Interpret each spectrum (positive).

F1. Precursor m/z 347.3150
151.0966 | 100 = C6H15O4+; 347.3171 | 52 = precursor; 89.0629 | 35; 287.2203 | 19; 245.0890 | 12; 133.0877 | 11; 59.0667 | 9; 124.1161 | 8; 199.0294 | 8; 138.9704 | 7; 243.0627 | 6; 55.0557 | 5 = C4H7+; 157.0885 | 5; 153.0604 | 5; 153.0918 | 5
Interpretation: Likely formula C20H42O4 ([M+H]+, ion C20H43O4+). A better scan would help confirm this. Confidence 0.75. Observed at 2.8 min.
Possible structures for C20H42O4 [M+H]+ (probability): 2-[2-(2-tetradecoxyethoxy)ethoxy]ethanol, CCCCCCCCCCCCCCOCCOCCOCCO: 0.30 | 2-[2-(2-tetradecan-2-yloxyethoxy)ethoxy]ethanol, CCCCCCCCCCCCC(C)OCCOCCOCCO: 0.03 | 1-[2-[2-(2-heptoxyethoxy)ethoxy]ethoxy]heptane, CCCCCCCOCCOCCOCCOCCCCCCC: 0.03 | something else: 0.64

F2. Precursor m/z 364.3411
151.0966 | 100 = C6H15O4+; 347.3151 | 35 = C20H43O4+ loss of NH3; 364.3423 | 28 = precursor; 89.0606 | 24; 133.0859 | 7
Interpretation: Likely 2-[2-(2-tetradecoxyethoxy)ethoxy]ethanol, CCCCCCCCCCCCCCOCCOCCOCCO or a close isomer (C20H42O4, [M+NH4]+). Confidence 0.72. Observed at 2.9 min.
Possible structures for C20H42O4 [M+NH4]+ (probability): 2-[2-(2-tetradecoxyethoxy)ethoxy]ethanol, CCCCCCCCCCCCCCOCCOCCOCCO: 0.72 | something else: 0.28

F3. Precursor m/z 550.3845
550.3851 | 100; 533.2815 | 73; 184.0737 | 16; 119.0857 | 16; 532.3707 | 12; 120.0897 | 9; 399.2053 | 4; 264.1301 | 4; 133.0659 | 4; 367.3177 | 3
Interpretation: Ion formula C28H57NO7P+; adduct and structure open. Observed at 2.7 min.

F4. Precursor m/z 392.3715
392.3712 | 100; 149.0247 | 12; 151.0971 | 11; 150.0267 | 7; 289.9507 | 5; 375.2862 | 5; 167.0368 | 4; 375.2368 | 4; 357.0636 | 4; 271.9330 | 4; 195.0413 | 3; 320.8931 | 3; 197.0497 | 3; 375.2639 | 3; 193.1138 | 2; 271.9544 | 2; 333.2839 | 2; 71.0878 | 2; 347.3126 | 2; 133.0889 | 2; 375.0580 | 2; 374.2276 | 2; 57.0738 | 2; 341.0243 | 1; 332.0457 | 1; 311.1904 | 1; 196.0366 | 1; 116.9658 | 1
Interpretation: Best ion formula, uncertain: C22H50NO4+. The call may need more than this one scan. Observed at 2.9 min.

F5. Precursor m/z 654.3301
637.3029 | 100 = C33H51O8P2+ loss of NH3; 581.2419 | 41 = C29H43O8P2+ loss of C4H11N; 654.3298 | 16 = precursor; 525.1799 | 11 = C25H35O8P2+
Interpretation: Best ion formula, uncertain: C33H54NO8P2+. Confidence 0.51. Observed at 2.8 min.
Possible structures for C33H50O8P2 [M+NH4]+ (probability): CC(C)(C)c1ccc(OP2(=O)OCC3(CO2)COP(=O)(Oc2ccc(C(C)(C)C)cc2C(C)(C)C)OC3)c(C(C)(C)C)c1: 0.38 | something else: 0.62

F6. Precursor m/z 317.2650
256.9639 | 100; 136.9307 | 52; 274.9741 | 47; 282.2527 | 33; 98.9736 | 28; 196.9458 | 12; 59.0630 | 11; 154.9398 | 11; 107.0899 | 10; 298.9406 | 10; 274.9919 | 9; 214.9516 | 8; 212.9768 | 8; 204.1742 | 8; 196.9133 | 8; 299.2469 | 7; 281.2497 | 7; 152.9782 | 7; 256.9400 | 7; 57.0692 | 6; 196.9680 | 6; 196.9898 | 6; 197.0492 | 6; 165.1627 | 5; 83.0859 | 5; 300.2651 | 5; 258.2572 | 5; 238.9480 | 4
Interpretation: Best ion formula, uncertain: C18H37O4+. A better scan would help confirm this. Some main peaks are unassigned, so the spectrum may be mixed. Observed at 2.9 min.

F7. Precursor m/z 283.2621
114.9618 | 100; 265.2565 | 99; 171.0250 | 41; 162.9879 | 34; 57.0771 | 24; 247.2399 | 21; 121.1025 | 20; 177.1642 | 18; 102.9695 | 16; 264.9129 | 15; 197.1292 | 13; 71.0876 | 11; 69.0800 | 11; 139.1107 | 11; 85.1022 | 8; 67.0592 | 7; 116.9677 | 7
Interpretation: Ion formula C18H35O2+; adduct and structure open. Possibly formed in the source. Some main peaks are unassigned, so the spectrum may be mixed. Observed at 3.1 min.

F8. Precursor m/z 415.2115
415.2109 | 100 = precursor; 119.0849 | 40 = C9H11+; 398.3596 | 7; 303.0878 | 7 = C16H15O6+
Interpretation: Best ion formula, uncertain: C24H31O6+. A better scan would help confirm this. Confidence 0.72. Observed at 3.3 min.
Possible structures (probability): Dimethyldibenzylidene sorbitol, Cc1ccc(C2OC3COC(c4ccc(C)c(C)c4)OC3C(C(O)CO)O2)cc1C as [M+H]+: 0.22 | CCc1ccc(C2OC3COC(c4ccc(CC)cc4)OC3C(C(O)CO)O2)cc1 as [M+H]+: 0.09 | Schizandrin, COc1cc2c(c(OC)c1OC)-c1c(cc(OC)c(OC)c1OC)CC(C)(O)C(C)C2 as [M+H-H2O]+: 0.06 | Cc1cc(C)cc(C2OC3COC(c4cc(C)cc(C)c4)OC3C(C(O)CO)O2)c1 as [M+H]+: 0.03 | something else: 0.60

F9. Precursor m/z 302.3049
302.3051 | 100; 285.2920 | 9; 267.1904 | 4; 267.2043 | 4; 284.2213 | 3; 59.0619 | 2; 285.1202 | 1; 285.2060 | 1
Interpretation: Best ion formula, uncertain: C18H40NO2+. Observed at 3.3 min.

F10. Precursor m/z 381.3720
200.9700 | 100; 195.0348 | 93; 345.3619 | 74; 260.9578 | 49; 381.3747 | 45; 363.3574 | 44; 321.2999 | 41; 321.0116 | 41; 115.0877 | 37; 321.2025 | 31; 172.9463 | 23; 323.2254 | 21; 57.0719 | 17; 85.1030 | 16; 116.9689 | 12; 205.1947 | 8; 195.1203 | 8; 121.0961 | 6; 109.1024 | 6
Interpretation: Best ion formula, uncertain: C25H49O2+. A better scan would help confirm this. Observed at 3.4 min.

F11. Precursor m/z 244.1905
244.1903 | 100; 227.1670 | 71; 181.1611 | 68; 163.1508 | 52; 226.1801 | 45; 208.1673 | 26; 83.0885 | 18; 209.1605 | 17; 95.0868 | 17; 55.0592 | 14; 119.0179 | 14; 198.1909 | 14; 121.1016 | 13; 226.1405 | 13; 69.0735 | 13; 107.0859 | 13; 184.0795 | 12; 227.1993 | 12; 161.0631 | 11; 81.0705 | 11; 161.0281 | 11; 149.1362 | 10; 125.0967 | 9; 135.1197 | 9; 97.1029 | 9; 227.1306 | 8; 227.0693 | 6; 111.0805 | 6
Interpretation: Ion formula C13H26NO3+; adduct and structure open. A better scan would help confirm this. Observed at 3.4 min.

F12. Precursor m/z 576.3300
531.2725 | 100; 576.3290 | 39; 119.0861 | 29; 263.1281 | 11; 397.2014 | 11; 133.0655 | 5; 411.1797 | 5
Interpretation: Low-mass fragments fit 119.0861 C9H11+. Tentative formulas, best first: C35H46NO6+ (score 0.20, explains 100%). Observed at 3.1 min.

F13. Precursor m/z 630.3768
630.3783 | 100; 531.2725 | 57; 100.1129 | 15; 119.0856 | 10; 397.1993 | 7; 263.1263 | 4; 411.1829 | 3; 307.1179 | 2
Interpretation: Low-mass fragments fit 119.0856 C9H11+, 100.1129 C6H14N+. Tentative formulas, best first: C39H52NO6+ (score 0.12, explains 94%). Observed at 2.9 min.

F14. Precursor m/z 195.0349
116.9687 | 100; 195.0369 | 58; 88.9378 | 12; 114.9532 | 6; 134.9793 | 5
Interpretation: Likely inorganic or metal-containing ion. Confidence 0.80. Observed at 3.0 min.

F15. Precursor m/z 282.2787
282.2787 | 100 = precursor; 265.2538 | 13 = C18H33O+ loss of NH3; 247.2425 | 11 = C18H31+ loss of H2O + NH3; 69.0722 | 4; 97.1021 | 4 = C7H13+; 83.0870 | 3 = C6H11+; 135.1161 | 3 = C10H15+; 55.0577 | 2; 149.1346 | 2; 121.1015 | 2 = C9H13+; 57.0722 | 2; 95.0867 | 2 = C7H11+; 163.1487 | 2; 81.0703 | 2 = C6H9+; 128.1078 | 1 = C7H14NO+; 109.1026 | 1 = C8H13+; 111.1184 | 1 = C8H15+; 114.0907 | 1 = C6H12NO+; 67.0574 | 1; 100.0781 | 1; 93.0715 | 1 = C7H9+; 142.1245 | 1 = C8H16NO+; 71.0869 | 1 = C5H11+; 195.0373 | 1; 177.1659 | 1; 184.1722 | 1; 123.1181 | 1 = C9H15+; 111.0826 | 1
Interpretation: Tentatively the lipid FA 18:1 amide (C18H35NO, [M+H]+). Confidence 0.55. Observed at 2.8 min.

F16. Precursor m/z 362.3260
327.2897 | 100 = C20H39O3+ loss of H2O + NH3; 345.3007 | 52 = C20H41O4+ loss of NH3; 253.2531 | 23 = C17H33O+; 362.3268 | 8 = precursor; 271.2626 | 5 = C17H35O2+ loss of C3H9NO2
Interpretation: Likely the lipid MG 17:0 (C20H40O4, [M+NH4]+). Confidence 0.83. Observed at 3.2 min.

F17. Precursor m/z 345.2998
327.2893 | 100 = C20H39O3+ loss of H2O; 345.3009 | 28 = precursor; 253.2505 | 24; 328.0793 | 15; 95.0858 | 6 = C7H11+; 271.2610 | 6; 85.1016 | 5 = C6H13+; 109.1019 | 4 = C8H13+; 57.0735 | 4; 71.0879 | 4
Interpretation: Tentatively the lipid MG 17:0 (C20H40O4, [M+H]+). Confidence 0.62. Observed at 3.2 min.

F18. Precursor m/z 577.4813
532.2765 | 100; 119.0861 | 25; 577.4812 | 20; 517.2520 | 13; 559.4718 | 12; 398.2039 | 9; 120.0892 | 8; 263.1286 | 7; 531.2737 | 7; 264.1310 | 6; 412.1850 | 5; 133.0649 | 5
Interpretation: Neutral losses: H2O to 559.4718. Low-mass fragments fit 119.0861 C9H11+. Observed at 3.2 min.

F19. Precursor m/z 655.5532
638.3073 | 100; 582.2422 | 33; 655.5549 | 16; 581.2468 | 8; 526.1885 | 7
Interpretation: Best ion formula, uncertain: C38H75N2O6+. This ion alone may not settle the call. Some main peaks are unassigned, so the spectrum may be mixed. Observed at 3.1 min.

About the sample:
Organism: Homo sapiens
Study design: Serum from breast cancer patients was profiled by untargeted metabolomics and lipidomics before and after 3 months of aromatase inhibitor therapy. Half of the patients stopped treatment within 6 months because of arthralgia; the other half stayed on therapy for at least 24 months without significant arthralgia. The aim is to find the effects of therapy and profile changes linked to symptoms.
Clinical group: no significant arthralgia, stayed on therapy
Material: serum
Time: 3 months
Treatment: aromatase inhibitor therapy
Method: positive mode
Title: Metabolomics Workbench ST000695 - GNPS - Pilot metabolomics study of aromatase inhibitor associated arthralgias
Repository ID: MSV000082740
